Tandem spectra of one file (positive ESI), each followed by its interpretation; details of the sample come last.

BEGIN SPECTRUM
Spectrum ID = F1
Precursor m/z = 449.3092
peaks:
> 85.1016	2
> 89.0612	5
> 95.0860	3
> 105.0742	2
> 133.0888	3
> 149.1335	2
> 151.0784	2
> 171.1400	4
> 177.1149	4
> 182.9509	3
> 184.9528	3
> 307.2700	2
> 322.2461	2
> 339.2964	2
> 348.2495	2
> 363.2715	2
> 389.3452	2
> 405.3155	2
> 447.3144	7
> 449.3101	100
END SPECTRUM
Ion formula C28H42NaO3+; adduct and structure open. Another ion of the same compound would help confirm this. It comes off at 487 s.

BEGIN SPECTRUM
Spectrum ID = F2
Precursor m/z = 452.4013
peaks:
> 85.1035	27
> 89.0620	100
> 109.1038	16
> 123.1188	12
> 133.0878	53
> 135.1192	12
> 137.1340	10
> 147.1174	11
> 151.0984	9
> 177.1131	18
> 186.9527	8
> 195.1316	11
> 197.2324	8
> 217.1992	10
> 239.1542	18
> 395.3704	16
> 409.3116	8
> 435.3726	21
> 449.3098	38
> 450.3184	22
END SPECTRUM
Tentative composition C24H54NO6+. This scan alone may not settle the call. Much of the strong signal is not assigned to this ion. It comes off at 488 s.

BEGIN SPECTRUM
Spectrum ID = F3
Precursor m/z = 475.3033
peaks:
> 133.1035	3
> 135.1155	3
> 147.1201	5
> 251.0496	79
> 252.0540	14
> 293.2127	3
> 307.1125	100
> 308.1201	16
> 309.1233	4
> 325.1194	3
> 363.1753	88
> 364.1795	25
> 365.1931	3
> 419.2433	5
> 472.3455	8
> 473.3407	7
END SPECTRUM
Likely formula C28H43O4P ([M+H]+, ion C28H44O4P+). It comes off at 493 s.
Structure candidates for C28H43O4P [M+H]+, most likely first: bis(2,4-ditert-butylphenyl) hydrogen phosphate, CC(C)(C)c1ccc(OP(=O)(O)Oc2ccc(C(C)(C)C)cc2C(C)(C)C)c(C(C)(C)C)c1 0.30; bis(2,6-ditert-butylphenyl) hydrogen phosphate, CC(C)(C)c1cccc(C(C)(C)C)c1OP(=O)(O)Oc1c(C(C)(C)C)cccc1C(C)(C)C 0.07; CC(C)(C)CC(C)(C)c1ccc(OP(=O)(O)Oc2ccc(C(C)(C)CC(C)(C)C)cc2)cc1 0.04; bis(3,5-ditert-butylphenyl) hydrogen phosphate, CC(C)(C)c1cc(OP(=O)(O)Oc2cc(C(C)(C)C)cc(C(C)(C)C)c2)cc(C(C)(C)C)c1 0.03; other 0.56
Peaks: 307.1125 = C16H20O4P+; 363.1753 = C20H28O4P+

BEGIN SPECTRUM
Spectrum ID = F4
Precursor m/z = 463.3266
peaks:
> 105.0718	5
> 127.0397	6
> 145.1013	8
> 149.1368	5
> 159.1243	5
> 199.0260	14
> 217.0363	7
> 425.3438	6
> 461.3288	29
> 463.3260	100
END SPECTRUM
Tentative composition C29H44NaO3+. Another ion of the same compound would help confirm this. It comes off at 493 s.

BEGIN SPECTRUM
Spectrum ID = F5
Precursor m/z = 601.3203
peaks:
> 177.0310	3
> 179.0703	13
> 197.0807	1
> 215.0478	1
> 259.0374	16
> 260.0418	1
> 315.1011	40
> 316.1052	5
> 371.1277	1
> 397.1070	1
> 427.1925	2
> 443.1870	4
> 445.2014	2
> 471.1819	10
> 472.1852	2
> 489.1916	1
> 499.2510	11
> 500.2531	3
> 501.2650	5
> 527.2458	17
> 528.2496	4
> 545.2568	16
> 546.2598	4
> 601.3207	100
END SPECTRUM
Likely formula C28H51O10P ([M+Na]+, ion C28H51NaO10P+). This scan alone may not settle the call. It comes off at 494 s.
Peaks: 471.1819 = C20H33NaO9P+; 527.2458 = C24H41NaO9P+; 545.2568 = C24H43NaO10P+

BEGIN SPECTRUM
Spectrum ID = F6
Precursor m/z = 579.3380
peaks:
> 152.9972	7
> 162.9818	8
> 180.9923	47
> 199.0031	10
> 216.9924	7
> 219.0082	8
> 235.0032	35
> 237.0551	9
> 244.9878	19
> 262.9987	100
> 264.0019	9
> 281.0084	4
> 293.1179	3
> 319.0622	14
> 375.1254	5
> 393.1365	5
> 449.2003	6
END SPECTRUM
Tentative composition C28H52O10P+. This scan alone may not settle the call. It comes off at 494 s.

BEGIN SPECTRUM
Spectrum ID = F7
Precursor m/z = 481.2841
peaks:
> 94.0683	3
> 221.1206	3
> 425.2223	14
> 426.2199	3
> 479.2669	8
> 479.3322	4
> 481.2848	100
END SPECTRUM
Tentative composition C32H37N2O2+. This scan alone may not settle the call. It comes off at 496 s.
Structure candidates for C32H36N2O2 [M+H]+, most likely first: 4-[4-(4-butoxyanilino)phenyl]-N-(4-butoxyphenyl)aniline, CCCCOc1ccc(Nc2ccc(-c3ccc(Nc4ccc(OCCCC)cc4)cc3)cc2)cc1 0.06; CCCCn1c2cc3c(=O)c4c(C)cc(C)cc4n(CCCC)c3cc2c(=O)c2c(C)cc(C)cc21 0.05; 2,5,9-tributyl-12H-quinolino[2,3-b]acridine-7,14-dione, CCCCc1ccc2[nH]c3cc4c(=O)c5cc(CCCC)ccc5n(CCCC)c4cc3c(=O)c2c1 0.03; other 0.86
Peaks: 425.2223 = C28H29N2O2+; 481.2848 = C32H37N2O2+ precursor

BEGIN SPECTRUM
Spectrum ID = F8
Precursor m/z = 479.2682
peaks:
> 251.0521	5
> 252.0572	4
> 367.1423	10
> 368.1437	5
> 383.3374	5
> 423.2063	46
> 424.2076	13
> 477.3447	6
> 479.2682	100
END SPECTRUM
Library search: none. Formula candidates: C26H39O8+ 0.13. Mass differences fit C4H8 to 423.2063. It comes off at 498 s.

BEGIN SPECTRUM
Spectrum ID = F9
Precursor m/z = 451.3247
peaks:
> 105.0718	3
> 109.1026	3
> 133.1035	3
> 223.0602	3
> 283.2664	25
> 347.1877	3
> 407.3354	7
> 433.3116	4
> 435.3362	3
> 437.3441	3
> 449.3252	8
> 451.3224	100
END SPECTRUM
Tentative composition C30H43O3+. This scan alone may not settle the call. It comes off at 506 s.
Peaks: 105.0718 = C8H9+; 109.1026 = C8H13+; 133.1035 = C10H13+; 283.2664 = C18H35O2+; 407.3354 = C29H43O+; 433.3116 = C30H41O2+; 451.3224 = C30H43O3+ precursor

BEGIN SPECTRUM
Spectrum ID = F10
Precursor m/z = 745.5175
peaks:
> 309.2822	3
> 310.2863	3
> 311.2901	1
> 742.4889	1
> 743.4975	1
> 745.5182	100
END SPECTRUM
Tentative composition C38H74NaO12+. Another ion of the same compound would help confirm this. It comes off at 507 s.
Peaks: 309.2822 = C20H37O2+; 745.5182 = C38H74NaO12+ precursor

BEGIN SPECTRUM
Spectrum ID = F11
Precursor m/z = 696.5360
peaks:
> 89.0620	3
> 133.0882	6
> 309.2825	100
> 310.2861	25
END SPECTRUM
Tentatively CCCCCCCCC=CCCCCCCCC(=O)OCCOCCOCCOCCOCCOCCOCCOCCOCCO or a related isomer (C36H70O11, [M+NH4]+). It comes off at 509 s.
Structure candidates for C36H70O11 [M+NH4]+, most likely first: CCCCCCCCC=CCCCCCCCC(=O)OCCOCCOCCOCCOCCOCCOCCOCCOCCO 0.56; other 0.44
Peaks: 133.0882 = C6H13O3+; 309.2825 = C20H37O2+

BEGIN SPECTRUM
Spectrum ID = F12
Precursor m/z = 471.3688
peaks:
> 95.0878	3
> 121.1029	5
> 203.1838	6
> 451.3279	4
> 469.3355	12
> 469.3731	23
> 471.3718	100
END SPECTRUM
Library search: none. Formula: undetermined. Low-mass fragments fit 121.1029 C9H13+, 95.0878 C7H11+. It comes off at 511 s.

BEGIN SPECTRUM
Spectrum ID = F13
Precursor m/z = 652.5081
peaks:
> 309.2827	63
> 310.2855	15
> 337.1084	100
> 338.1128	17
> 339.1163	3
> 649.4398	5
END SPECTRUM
Ion formula C34H70NO10+; adduct and structure open. It comes off at 511 s.

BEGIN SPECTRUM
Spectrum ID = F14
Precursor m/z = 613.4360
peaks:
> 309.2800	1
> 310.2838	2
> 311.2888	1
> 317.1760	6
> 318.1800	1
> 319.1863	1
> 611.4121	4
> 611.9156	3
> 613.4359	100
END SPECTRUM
Ion formula C32H62NaO9+; adduct and structure open. Another ion of the same compound would help confirm this. It comes off at 512 s.

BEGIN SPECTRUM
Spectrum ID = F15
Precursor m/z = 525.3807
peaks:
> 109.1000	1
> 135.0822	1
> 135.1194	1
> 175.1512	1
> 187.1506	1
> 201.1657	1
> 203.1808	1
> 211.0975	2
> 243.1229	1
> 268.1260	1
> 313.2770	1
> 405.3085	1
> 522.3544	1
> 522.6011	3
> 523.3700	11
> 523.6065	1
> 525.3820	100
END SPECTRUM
Likely formula C28H54O7 ([M+Na]+, ion C28H54NaO7+). It comes off at 514 s.

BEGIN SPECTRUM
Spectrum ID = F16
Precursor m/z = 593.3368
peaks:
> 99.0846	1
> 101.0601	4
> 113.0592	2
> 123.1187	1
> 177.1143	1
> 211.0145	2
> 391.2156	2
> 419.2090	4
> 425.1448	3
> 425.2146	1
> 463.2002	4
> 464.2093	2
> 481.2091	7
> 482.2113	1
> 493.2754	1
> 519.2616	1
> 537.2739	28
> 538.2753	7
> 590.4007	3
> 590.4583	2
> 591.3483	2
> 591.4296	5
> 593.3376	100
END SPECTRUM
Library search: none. Formula candidates: C32H49O10+ 0.09. Mass differences fit C4H8 to 537.2739. It comes off at 523 s.

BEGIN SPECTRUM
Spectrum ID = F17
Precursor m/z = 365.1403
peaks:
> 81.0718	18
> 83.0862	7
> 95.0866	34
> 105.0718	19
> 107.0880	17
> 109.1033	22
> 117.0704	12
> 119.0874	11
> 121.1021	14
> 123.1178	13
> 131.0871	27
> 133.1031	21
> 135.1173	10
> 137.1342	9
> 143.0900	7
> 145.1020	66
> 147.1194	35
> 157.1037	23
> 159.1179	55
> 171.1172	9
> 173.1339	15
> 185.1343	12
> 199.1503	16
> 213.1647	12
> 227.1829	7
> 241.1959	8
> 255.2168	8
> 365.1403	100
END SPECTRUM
Tentative composition C22H21O5+. It comes off at 525 s.
Peaks: 81.0718 = C6H9+; 83.0862 = C6H11+; 95.0866 = C7H11+; 105.0718 = C8H9+; 109.1033 = C8H13+; 117.0704 = C9H9+; 119.0874 = C9H11+; 121.1021 = C9H13+; 131.0871 = C10H11+; 133.1031 = C10H13+; 135.1173 = C10H15+; 145.1020 = C11H13+; 159.1179 = C12H15+; 171.1172 = C13H15+; 185.1343 = C14H17+; 365.1403 = C22H21O5+ precursor

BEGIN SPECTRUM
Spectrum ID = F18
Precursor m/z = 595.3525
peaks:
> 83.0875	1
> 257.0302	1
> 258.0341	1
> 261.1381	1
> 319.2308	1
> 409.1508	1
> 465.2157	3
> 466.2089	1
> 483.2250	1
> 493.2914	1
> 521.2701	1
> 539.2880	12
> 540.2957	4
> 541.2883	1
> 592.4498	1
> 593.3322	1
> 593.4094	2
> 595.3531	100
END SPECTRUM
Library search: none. Formula: undetermined. Mass differences fit C4H8 to 539.2880. Low-mass fragments fit 83.0875 C6H11+. It comes off at 530 s.

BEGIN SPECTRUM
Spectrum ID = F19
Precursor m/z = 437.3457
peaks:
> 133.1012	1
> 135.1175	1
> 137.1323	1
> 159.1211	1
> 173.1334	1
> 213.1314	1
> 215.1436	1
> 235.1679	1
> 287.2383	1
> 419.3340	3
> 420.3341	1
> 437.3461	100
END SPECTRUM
Ion formula C30H45O2+; adduct and structure open. This scan alone may not settle the call. It comes off at 535 s.
Structure candidates for C30H44O2 [M+H]+, most likely first: CC1CCC2(C)CCC3(C)C(=CC(=O)C4C5(C)C=CC(=O)C(C)(C)C5CCC43C)C2C1C (in silico) 0.08; CC1(C)CCC2(C)CCC3(C)C(=CC(=O)C4C5(C)C=CC(=O)C(C)(C)C5CCC43C)C2C1 (in silico) 0.08; other 0.84
Peaks: 133.1012 = C10H13+; 135.1175 = C10H15+; 137.1323 = C10H17+; 173.1334 = C13H17+; 215.1436 = C15H19O+; 235.1679 = C15H23O2+; 287.2383 = C20H31O+; 419.3340 = C30H43O+; 437.3461 = C30H45O2+ precursor

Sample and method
Species: Homo sapiens
Mass spectrometer: maXis
Preparation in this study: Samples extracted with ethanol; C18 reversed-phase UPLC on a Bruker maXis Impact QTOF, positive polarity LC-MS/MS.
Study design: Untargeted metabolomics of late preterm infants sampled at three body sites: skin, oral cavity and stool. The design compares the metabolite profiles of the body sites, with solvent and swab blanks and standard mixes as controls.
Method: C18 RP-UPLC maXis Impact positive mode
Clinical group: healthy late preterm infant
Material: oral cavity swab
MassIVE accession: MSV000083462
